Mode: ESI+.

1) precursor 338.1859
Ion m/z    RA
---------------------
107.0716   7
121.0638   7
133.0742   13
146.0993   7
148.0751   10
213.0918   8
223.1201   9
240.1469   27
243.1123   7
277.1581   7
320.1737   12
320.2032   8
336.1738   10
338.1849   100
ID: Best ion formula, uncertain: C20H24N3O2+. A better scan would help confirm this. tR 174 s.

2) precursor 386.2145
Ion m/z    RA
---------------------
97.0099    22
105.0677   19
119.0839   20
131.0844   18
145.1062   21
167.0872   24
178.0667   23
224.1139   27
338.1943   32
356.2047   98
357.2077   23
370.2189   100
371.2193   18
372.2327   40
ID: Neutral losses: CH2O to 356.2047. No confident formula. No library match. tR 175 s.

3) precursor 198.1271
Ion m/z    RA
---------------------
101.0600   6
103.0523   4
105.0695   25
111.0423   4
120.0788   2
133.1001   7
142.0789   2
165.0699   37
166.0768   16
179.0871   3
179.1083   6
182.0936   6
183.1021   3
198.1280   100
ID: The ion is C14H16N+. tR 176 s.

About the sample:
Species: Cyanobacteria
Mass spectrometer: maXis
Dataset: Cyanobacteria Plate 32 33 34
